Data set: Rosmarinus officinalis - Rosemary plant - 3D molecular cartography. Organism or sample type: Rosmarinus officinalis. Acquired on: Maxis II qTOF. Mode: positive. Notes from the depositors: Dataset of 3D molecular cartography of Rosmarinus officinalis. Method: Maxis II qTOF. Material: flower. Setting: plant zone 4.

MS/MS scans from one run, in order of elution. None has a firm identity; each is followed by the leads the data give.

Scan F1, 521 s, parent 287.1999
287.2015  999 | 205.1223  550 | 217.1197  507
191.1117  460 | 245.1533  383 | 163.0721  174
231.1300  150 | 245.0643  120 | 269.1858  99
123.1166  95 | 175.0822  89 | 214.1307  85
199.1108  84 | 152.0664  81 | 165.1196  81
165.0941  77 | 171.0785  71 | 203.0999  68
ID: Ion formula probably C19H27O2+. Possibly formed in the source.

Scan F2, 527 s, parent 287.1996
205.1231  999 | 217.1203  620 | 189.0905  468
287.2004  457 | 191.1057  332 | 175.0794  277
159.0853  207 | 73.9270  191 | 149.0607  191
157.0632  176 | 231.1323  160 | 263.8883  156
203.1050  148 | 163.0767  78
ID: Ion formula probably C19H27O2+. Possibly formed in the source. (p = 0.75).
Assigned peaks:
- 149.0607: C9H9O2+
- 157.0632: C11H9O+
- 189.0905: C12H13O2+ (loss of C7H14)
- 191.1057: C12H15O2+ (loss of C7H12)
- 203.1050: C13H15O2+ (loss of C6H12)
- 205.1231: C13H17O2+ (loss of C6H10)
- 217.1203: C14H17O2+ (loss of C5H10)
- 287.2004: precursor

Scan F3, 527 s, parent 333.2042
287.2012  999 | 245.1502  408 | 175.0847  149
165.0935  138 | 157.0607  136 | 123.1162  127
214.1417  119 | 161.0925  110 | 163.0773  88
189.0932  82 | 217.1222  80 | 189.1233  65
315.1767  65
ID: Ion formula probably C20H29O4+. This scan alone may not settle the call. (p = 0.78).
Candidates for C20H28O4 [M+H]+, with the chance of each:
- Carnosic acid, CC(C)c1cc2c(c(O)c1O)C1(C(=O)O)CCCC(C)(C)C1CC2, p=24%
- CC(C)c1cc(O)c2c(c1O)CCC1C(C)(C)CCCC21C(=O)O, p=4%
- something else, p=72%
Assigned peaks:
- 123.1162: C9H15+
- 217.1222: C14H17O2+
- 287.2012: C19H27O2+ (loss of CH2O2)

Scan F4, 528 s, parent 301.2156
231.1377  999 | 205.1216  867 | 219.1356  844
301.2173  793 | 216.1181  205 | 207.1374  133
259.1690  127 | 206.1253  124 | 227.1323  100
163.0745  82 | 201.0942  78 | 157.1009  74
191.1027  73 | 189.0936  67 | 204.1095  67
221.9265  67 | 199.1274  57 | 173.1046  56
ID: Ion formula probably C20H29O2+. (p = 0.73).
Assigned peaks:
- 157.1009: C12H13+
- 163.0745: C10H11O2+
- 205.1216: C13H17O2+ (loss of C7H12)
- 207.1374: C13H19O2+ (loss of C7H10)
- 219.1356: C14H19O2+ (loss of C6H10)
- 231.1377: C15H19O2+ (loss of C5H10)
- 259.1690: C17H23O2+ (loss of C3H6)
- 301.2173: precursor

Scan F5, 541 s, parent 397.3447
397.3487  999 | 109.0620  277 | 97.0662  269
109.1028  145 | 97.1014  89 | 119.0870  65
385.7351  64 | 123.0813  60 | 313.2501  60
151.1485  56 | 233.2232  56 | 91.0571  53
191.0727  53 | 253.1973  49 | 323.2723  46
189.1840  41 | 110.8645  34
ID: Small ions: 151.1485 C11H19+, 123.0813 C8H11O+, 97.1014 C7H13+. Formula: undetermined. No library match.

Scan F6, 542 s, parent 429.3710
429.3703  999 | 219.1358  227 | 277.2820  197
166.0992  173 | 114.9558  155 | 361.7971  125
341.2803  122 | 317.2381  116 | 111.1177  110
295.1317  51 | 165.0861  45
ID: The ion is C29H49O2+. This scan alone may not settle the call.

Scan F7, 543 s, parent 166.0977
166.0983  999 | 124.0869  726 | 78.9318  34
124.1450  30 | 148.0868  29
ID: Likely formula C8H11N3O ([M+H]+, ion C8H12N3O+). Class: Organonitrogen compounds. This scan alone may not settle the call. (p = 0.85).
Candidates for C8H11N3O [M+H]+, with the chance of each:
- N-(2,5-dimethylpyrimidin-4-yl)acetamide, CC(=O)Nc1nc(C)ncc1C (in silico), p=6%
- N-(2,6-dimethylpyrimidin-4-yl)acetamide, CC(=O)Nc1cc(C)nc(C)n1 (in silico), p=5%
- N-(4,6-dimethylpyrimidin-2-yl)acetamide, CC(=O)Nc1nc(C)cc(C)n1, p=5%
- something else, p=84%
Assigned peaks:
- 124.0869: C6H10N3+ (loss of C2H2O)
- 148.0868: C8H10N3+ (loss of H2O)
- 166.0983: precursor

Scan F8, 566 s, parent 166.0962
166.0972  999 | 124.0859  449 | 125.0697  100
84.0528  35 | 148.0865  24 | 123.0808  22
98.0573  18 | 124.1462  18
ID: Likely formula C8H11N3O ([M+H]+, ion C8H12N3O+). (p = 0.88).
Candidates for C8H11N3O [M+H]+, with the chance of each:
- CC(=O)Nc1ccc(C)c(N)n1 (in silico), p=8%
- CC(=O)Nc1cc(C)cc(N)n1 (in silico), p=4%
- CC(=O)Nc1nc(N)ccc1C (in silico), p=3%
- something else, p=85%
Assigned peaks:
- 124.0859: C6H10N3+ (loss of C2H2O)
- 125.0697: C6H9N2O+ (loss of C2H3N)
- 148.0865: C8H10N3+ (loss of H2O)
- 166.0972: precursor

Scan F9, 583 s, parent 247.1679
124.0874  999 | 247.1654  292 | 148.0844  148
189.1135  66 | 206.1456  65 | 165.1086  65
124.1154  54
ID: The ion is C12H19N6+. This scan alone may not settle the call. (p = 0.93).
Assigned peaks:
- 124.0874: C6H10N3+
- 189.1135: C10H13N4+ (loss of C2H6N2)
- 247.1654: precursor

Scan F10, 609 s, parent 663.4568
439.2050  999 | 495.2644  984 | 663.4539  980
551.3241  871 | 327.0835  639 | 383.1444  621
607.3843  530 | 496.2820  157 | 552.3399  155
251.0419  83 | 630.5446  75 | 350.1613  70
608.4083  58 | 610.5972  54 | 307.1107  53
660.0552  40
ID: Tentatively Tris(2,4-di-tert-butylphenyl)phosphate, CC(C)(C)c1ccc(OP(=O)(Oc2ccc(C(C)(C)C)cc2C(C)(C)C)Oc2ccc(C(C)(C)C)cc2C(C)(C)C)c(C(C)(C)C)c1 (C42H63O4P, [M+H]+). Class: Organic phosphoric acids and derivatives. (p = 0.66).
Candidates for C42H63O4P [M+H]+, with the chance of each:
- Tris(2,4-di-tert-butylphenyl)phosphate, CC(C)(C)c1ccc(OP(=O)(Oc2ccc(C(C)(C)C)cc2C(C)(C)C)Oc2ccc(C(C)(C)C)cc2C(C)(C)C)c(C(C)(C)C)c1, p=66%
- something else, p=34%
Assigned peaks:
- 439.2050: C26H32O4P+
- 495.2644: C30H40O4P+
- 551.3241: C34H48O4P+
- 607.3843: C38H56O4P+ (loss of C4H8)
- 663.4539: precursor
